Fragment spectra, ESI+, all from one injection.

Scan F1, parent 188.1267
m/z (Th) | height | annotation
170.116 | 100 | C9H16NO2+
188.124 | 19 | 
171.104 | 19 | 
135.083 | 17 | 
142.058 | 12 | 
142.123 | 10 | C8H16NO+
102.095 | 10 | 
182.979 | 8 | 
124.107 | 8 | 
-> Likely formula C9H17NO3 ([M+H]+, ion C9H18NO3+). Estimated probability 0.88. tR 2.6 min.
Possible structures for C9H17NO3 [M+H]+ (probability): Hyacinthacine A4, CC1CCC2C(O)C(O)C(CO)N12 (11%) | not listed (89%)

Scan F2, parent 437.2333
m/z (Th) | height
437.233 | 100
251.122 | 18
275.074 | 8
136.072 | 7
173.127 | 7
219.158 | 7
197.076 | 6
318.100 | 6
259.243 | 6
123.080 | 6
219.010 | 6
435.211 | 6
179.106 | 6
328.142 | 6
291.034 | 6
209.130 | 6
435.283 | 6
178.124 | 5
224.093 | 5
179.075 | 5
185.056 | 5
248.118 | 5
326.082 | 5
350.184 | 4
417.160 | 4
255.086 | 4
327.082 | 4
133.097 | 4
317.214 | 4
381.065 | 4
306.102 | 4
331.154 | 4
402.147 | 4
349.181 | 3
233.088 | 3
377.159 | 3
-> Ion formula probably C18H38NaO10+. This ion alone may not settle the call. tR 2.2 min.

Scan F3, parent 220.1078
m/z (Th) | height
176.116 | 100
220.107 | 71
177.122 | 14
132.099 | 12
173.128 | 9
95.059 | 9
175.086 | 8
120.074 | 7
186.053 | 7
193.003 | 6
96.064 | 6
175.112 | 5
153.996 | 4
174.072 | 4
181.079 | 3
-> Ion formula probably C11H14N3O2+. This spectrum alone may not be enough to confirm it. tR 0.8 min.

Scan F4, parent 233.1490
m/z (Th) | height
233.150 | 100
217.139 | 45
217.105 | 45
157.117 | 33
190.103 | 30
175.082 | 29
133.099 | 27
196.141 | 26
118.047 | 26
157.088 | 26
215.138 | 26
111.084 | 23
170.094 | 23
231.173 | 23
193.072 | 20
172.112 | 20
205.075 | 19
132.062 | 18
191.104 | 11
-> Ion formula probably C10H21N2O4+. This scan alone may not settle the call. tR 2.1 min.

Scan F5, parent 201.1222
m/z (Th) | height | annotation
158.117 | 100 | C8H16NO2+
140.107 | 58 | C8H14NO+
201.122 | 32 | C9H17N2O3+ (precursor)
183.112 | 30 | C9H15N2O2+
76.039 | 23 | C2H6NO2+
139.113 | 22 | 
93.069 | 21 | C7H9+
112.109 | 19 | 
174.982 | 18 | 
181.049 | 18 | 
121.099 | 17 | 
178.975 | 16 | 
103.051 | 14 | C3H7N2O2+
141.085 | 14 | 
158.961 | 8 | 
-> Likely formula C9H16N2O3 ([M+H]+, ion C9H17N2O3+). Estimated probability 0.72. tR 2.2 min.

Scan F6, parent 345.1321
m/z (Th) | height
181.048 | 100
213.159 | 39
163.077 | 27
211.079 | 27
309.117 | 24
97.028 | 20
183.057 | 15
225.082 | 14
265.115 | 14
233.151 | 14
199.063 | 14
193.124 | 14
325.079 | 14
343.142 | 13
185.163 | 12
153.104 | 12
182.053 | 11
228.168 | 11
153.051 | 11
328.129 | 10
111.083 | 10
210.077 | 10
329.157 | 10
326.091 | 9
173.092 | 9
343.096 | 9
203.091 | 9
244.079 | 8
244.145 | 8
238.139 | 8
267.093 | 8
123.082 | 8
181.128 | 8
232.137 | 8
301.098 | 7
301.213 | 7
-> Ion formula probably C19H21O6+. This scan alone may not settle the call. Some main peaks are unassigned, so the spectrum may be mixed. tR 2.7 min.

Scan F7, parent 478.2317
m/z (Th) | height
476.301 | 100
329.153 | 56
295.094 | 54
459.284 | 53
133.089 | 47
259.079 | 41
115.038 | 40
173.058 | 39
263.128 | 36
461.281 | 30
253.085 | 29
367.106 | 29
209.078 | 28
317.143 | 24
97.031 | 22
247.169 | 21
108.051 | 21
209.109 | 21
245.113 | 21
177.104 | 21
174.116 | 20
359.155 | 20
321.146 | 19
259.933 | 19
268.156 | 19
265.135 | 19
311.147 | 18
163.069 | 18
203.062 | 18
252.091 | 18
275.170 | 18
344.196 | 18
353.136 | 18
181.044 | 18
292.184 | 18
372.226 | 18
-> Ion formula probably C21H36NO11+. This scan alone may not settle the call. Some main peaks are unassigned, so the spectrum may be mixed. tR 2.5 min.

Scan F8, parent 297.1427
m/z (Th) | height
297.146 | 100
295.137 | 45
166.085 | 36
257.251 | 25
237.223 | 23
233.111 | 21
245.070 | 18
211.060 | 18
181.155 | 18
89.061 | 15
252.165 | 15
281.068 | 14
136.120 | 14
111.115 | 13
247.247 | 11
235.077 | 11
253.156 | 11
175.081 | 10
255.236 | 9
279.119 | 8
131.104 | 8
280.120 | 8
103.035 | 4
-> Ion formula probably C14H21N2O5+. This spectrum alone may not be enough to confirm it. tR 1.8 min.

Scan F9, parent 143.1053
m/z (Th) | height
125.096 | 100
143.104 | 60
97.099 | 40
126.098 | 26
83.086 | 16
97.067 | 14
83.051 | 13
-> Neutral losses: H2O to 125.096, CH2O2 to 97.099. tR 2.7 min.

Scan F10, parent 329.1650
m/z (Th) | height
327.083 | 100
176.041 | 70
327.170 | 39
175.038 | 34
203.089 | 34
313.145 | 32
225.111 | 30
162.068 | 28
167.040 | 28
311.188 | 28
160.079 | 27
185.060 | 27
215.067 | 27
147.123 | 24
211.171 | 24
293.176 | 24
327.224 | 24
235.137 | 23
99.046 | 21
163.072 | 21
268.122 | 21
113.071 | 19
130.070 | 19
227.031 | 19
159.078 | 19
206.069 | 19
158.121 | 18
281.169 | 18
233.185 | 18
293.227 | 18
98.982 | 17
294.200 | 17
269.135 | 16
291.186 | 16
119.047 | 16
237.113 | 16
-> Small ions: 147.123 C5H15N4O+, 113.071 C5H9N2O+. tR 2.6 min.

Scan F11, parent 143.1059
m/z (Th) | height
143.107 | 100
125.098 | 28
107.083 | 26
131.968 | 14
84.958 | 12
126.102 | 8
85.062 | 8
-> Ion formula C8H15O2+; adduct and structure open. This scan alone may not settle the call. tR 1.4 min.

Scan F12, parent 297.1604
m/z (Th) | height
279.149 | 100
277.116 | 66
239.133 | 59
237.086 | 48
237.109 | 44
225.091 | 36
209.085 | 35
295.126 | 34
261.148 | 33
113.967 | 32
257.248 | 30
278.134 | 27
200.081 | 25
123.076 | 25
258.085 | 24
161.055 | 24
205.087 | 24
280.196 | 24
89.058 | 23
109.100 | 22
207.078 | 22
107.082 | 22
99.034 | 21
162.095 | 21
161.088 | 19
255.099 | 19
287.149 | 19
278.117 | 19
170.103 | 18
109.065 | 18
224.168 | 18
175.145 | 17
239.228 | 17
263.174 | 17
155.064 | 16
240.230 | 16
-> Neutral losses: H2O to 279.149, H2S to 263.174. Small ions: 89.058 C4H9O2+. Commonly read as 89.058 (polyethylene glycol unit), though other structures fit. tR 2.7 min.

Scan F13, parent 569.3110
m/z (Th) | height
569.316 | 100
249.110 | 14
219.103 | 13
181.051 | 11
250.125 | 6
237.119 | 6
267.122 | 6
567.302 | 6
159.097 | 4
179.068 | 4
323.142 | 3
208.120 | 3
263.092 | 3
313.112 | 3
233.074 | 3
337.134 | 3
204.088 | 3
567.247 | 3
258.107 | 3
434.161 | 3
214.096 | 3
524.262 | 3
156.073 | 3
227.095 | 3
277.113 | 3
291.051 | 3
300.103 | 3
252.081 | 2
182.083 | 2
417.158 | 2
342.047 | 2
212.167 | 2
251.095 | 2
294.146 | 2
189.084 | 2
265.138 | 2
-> Ion formula probably C24H50NaO13+. This ion alone may not settle the call. tR 2.7 min.

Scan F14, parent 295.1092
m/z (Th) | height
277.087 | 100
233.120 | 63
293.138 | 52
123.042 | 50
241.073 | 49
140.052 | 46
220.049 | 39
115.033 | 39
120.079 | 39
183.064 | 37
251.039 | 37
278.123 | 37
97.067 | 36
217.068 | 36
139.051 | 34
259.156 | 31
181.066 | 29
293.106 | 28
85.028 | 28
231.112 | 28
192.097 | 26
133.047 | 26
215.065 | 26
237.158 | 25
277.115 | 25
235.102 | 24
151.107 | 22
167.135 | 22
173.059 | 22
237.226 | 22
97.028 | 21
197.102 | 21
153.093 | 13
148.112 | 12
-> Small ions: 151.107 C5H15N2O3+, 148.112 C10H14N+, 85.028 C4H5O2+. tR 2.5 min.

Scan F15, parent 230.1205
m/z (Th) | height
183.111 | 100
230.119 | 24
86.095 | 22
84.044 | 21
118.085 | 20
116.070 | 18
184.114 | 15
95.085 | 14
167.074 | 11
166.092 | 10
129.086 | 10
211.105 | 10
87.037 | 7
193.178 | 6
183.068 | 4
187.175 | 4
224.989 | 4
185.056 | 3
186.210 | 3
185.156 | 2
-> Ion formula probably C10H17N2O4+. The selected precursor is its M+1 isotope peak. tR 1.5 min.

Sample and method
Species: Homo sapiens
Instrument: maXis
Preparation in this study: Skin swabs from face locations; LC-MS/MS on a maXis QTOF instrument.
This injection: time: day 1, 0 hours after first use; material: facial skin swab; treatment: Colgate facial cleanser
Data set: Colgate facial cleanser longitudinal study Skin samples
